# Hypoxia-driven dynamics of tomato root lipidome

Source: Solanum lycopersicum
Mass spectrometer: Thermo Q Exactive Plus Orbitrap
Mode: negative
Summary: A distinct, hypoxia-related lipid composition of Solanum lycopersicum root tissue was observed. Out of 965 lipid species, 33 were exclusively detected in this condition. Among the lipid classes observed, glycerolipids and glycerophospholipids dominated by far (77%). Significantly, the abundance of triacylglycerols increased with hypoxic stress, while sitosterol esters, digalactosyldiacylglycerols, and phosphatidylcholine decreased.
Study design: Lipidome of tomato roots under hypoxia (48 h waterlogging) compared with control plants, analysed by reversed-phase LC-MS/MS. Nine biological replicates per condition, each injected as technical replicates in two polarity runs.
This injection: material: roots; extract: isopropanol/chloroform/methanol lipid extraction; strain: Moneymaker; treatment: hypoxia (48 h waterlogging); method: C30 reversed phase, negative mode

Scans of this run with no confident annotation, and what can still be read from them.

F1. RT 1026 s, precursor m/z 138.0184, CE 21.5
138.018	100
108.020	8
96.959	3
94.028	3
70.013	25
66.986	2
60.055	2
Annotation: Reads as inorganic or metal-containing ion. A better scan would help confirm this.

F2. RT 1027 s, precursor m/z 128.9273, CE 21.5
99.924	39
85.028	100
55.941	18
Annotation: Reads as inorganic or metal-containing ion. A better scan would help confirm this. The spectrum may be mixed.

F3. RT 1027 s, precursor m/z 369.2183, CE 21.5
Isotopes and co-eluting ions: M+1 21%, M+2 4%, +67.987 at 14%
295.181	100	C19H23N2O- (loss of C3H6O2)
286.239	15
242.248	14
233.166	69	C14H21N2O- (loss of C8H8O2)
103.097	13
100.884	14
Annotation: Best ion formula, uncertain: C22H29N2O3-.

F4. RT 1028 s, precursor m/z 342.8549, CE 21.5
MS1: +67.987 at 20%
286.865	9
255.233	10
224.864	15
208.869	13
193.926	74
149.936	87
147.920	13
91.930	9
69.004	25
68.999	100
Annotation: Reads as inorganic or metal-containing ion.

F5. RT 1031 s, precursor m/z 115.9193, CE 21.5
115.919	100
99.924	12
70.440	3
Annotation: Reads as inorganic or metal-containing ion. A better scan would help confirm this.

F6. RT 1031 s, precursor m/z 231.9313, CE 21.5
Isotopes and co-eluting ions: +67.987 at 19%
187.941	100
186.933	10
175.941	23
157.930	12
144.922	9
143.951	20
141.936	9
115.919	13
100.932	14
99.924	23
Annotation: Reads as inorganic or metal-containing ion.

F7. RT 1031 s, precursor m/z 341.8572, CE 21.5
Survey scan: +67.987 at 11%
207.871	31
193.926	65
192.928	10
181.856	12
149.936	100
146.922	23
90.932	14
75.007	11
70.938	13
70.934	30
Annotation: Reads as inorganic or metal-containing ion.

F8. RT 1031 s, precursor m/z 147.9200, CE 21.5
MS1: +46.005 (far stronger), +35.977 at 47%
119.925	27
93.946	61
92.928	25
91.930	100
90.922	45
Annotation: Reads as inorganic or metal-containing ion.

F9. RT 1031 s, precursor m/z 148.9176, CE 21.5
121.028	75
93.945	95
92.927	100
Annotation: Reads as inorganic or metal-containing ion. The spectrum may be mixed.

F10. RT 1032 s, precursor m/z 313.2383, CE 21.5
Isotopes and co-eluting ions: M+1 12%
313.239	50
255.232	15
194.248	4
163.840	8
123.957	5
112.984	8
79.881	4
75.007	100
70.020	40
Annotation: Likely formula C18H34O4 ([M-H]-, ion C18H33O4-). Much of the strong signal is not assigned to this ion.

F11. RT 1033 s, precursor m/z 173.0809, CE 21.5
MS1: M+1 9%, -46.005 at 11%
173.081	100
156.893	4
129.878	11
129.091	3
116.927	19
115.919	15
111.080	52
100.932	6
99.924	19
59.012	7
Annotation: Reads as inorganic or metal-containing ion. A better scan would help confirm this.

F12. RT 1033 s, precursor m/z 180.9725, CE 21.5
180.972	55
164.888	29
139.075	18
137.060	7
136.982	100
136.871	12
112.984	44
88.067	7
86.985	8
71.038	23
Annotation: Reads as inorganic or metal-containing ion. The spectrum may be mixed.

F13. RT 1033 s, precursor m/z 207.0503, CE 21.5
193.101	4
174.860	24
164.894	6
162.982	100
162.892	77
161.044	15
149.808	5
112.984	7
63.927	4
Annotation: Reads as inorganic or metal-containing ion. The spectrum may be mixed.

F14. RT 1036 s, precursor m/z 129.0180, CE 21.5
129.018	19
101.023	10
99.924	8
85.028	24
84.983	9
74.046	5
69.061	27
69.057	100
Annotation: Reads as inorganic or metal-containing ion. A better scan would help confirm this. The spectrum may be mixed.

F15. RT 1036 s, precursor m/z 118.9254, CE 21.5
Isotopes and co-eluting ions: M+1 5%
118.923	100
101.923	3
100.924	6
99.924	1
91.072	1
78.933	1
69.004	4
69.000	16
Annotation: Reads as inorganic or metal-containing ion. A better scan would help confirm this.
